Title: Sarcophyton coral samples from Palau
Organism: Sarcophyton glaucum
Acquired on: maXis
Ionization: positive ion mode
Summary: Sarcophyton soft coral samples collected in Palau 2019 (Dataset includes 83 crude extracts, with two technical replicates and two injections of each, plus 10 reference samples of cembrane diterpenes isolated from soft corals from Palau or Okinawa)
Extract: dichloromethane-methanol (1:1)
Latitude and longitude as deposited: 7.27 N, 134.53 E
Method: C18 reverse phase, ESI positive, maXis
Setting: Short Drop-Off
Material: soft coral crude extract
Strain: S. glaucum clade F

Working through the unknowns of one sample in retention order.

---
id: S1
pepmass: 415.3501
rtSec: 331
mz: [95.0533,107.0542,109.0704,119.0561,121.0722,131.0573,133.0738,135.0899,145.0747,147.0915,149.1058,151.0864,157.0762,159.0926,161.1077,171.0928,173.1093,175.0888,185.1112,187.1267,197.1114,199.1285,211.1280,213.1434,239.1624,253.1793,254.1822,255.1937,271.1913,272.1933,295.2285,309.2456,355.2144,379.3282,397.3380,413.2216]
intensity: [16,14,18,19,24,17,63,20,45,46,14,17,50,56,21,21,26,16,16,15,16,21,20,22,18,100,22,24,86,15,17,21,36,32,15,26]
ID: Neutral losses: H2O to 397.3380, 2 H2O to 379.3282. Small ions: 161.1077 C10H13N2+, 157.0762 C10H9N2+, 151.0864 C8H11N2O+.

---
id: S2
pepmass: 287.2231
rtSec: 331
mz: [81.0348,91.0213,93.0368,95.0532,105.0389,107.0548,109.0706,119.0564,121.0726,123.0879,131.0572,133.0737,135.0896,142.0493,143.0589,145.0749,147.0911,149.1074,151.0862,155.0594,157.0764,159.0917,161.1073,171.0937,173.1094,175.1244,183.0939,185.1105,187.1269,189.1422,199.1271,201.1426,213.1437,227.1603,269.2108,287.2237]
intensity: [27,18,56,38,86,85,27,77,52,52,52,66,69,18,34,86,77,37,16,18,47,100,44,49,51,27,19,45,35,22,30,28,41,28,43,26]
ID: Neutral losses: H2O to 269.2108. Small ions: 161.1073 C10H13N2+, 157.0764 C10H9N2+, 149.1074 C9H13N2+.

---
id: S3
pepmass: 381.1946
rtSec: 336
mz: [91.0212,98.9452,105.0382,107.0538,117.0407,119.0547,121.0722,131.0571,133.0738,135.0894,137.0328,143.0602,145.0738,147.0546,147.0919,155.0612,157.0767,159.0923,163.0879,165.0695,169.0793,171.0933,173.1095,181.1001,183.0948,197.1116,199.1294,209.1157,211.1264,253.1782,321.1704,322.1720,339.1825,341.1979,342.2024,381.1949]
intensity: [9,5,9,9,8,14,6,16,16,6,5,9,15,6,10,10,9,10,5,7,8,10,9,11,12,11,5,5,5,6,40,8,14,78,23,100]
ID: Ion formula probably C19H22FN8+. This scan alone may not settle the call. Much of the strong signal is not assigned to this ion.

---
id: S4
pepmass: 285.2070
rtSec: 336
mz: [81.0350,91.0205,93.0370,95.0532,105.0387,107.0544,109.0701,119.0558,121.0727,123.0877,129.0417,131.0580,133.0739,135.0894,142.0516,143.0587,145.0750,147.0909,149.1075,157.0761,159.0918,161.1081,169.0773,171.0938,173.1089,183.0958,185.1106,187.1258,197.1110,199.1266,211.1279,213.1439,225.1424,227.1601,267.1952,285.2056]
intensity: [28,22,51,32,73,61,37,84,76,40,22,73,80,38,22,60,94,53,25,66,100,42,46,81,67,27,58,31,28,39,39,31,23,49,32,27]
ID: Neutral losses: H2O to 267.1952. Small ions: 157.0761 C10H9N2+, 149.1075 C9H13N2+.

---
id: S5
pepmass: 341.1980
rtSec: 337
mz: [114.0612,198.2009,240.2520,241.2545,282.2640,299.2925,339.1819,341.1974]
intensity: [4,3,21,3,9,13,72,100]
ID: Ion formula probably C18H29O6+. Possibly formed in the source.

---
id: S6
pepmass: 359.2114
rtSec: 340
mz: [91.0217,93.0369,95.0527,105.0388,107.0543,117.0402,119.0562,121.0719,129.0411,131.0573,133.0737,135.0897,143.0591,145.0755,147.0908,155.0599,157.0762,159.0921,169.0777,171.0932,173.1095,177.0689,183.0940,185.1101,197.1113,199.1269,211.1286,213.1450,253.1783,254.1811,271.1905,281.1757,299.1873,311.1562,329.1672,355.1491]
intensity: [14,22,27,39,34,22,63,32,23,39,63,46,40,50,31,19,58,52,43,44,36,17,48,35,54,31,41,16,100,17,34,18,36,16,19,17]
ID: Small ions: 157.0762 C10H9N2+, 145.0755 C9H9N2+.

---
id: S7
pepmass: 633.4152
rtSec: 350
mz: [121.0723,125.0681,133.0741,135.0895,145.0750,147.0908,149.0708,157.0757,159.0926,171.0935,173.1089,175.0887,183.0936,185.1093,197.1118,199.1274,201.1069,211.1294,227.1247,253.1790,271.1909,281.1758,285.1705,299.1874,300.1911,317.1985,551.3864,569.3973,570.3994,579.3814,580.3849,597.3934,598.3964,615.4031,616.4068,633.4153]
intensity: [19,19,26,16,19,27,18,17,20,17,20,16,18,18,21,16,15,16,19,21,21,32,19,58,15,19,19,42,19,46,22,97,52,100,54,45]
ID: Ion formula probably C40H57O6+. This ion alone may not settle the call.

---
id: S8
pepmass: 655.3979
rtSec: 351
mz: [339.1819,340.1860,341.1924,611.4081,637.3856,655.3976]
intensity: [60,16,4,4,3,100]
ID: Ion C40H56NaO6+, likely [M+Na]+ of C40H56O6; structure open.

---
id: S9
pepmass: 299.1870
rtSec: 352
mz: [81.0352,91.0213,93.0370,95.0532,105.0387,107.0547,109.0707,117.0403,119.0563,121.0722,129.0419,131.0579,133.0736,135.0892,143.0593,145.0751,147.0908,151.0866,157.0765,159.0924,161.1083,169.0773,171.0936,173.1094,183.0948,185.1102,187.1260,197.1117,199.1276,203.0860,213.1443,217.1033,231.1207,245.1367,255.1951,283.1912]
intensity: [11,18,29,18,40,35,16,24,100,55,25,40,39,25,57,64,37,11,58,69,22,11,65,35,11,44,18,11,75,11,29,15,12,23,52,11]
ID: Small ions: 157.0765 C10H9N2+, 151.0866 C8H11N2O+.

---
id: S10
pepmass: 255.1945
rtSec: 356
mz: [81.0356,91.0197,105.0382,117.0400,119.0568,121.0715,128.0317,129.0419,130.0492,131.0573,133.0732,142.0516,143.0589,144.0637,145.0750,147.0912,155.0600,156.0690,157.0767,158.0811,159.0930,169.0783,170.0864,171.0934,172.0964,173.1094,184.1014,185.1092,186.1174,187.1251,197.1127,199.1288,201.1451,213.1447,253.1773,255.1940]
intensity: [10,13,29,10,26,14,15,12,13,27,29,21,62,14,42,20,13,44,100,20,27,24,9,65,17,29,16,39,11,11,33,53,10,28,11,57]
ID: Unassigned.

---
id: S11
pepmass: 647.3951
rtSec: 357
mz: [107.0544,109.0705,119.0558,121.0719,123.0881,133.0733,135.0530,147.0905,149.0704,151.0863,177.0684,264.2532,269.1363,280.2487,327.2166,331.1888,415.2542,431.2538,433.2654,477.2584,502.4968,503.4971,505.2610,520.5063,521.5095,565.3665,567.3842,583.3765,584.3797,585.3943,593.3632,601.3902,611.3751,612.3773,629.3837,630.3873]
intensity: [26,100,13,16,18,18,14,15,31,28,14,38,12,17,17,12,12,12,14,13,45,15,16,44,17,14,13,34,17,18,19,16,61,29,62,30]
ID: Neutral losses: H2O to 629.3837, 3 H2O to 593.3632, CH2O2 + H2O to 583.3765. Small ions: 151.0863 C8H11N2O+.

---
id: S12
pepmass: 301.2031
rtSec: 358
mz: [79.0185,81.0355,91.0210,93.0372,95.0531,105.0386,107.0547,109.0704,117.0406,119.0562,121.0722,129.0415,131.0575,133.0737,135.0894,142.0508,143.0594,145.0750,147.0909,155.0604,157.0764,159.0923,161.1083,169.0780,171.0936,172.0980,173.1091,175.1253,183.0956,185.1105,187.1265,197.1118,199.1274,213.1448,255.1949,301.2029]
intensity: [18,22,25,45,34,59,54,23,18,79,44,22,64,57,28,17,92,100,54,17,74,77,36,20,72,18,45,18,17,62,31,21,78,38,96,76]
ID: Small ions: 157.0764 C10H9N2+.

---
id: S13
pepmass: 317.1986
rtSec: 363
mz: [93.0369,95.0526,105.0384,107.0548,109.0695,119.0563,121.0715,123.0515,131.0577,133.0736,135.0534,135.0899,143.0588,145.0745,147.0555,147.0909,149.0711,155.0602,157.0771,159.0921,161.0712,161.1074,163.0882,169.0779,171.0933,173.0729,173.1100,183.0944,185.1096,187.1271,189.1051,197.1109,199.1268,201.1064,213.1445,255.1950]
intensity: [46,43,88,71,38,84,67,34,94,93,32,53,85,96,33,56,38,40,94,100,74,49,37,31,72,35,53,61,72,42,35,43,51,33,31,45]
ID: Small ions: 161.1074 C10H13N2+.

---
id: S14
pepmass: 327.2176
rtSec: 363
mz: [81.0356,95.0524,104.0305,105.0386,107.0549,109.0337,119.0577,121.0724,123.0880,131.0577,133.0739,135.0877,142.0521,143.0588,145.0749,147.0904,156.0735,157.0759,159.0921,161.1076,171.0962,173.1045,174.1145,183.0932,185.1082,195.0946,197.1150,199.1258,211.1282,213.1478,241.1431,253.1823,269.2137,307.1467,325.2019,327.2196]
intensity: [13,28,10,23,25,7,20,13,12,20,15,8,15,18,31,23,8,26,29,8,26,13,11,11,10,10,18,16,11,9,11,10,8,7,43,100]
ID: Small ions: 161.1076 C10H13N2+, 157.0759 C10H9N2+.

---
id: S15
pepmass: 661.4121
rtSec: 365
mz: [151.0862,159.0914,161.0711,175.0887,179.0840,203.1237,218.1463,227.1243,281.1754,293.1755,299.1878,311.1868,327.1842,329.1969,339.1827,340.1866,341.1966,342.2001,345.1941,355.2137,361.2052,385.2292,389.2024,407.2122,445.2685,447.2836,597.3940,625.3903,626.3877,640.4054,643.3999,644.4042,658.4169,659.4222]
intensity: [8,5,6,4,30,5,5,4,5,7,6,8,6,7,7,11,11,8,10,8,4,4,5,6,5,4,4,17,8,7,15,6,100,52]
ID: Neutral losses: H2O to 643.3999, 2 H2O to 625.3903. Small ions: 151.0862 C8H11N2O+.

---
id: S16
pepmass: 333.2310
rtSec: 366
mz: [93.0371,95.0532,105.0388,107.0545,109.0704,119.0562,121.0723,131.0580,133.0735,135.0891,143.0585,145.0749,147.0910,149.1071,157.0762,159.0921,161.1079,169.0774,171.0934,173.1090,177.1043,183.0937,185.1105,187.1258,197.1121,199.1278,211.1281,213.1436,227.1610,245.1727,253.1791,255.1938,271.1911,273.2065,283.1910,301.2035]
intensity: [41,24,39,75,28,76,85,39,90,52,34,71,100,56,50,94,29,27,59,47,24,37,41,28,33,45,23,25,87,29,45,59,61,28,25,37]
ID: Neutral losses: CH4O to 301.2035. Small ions: 157.0762 C10H9N2+, 149.1071 C9H13N2+.
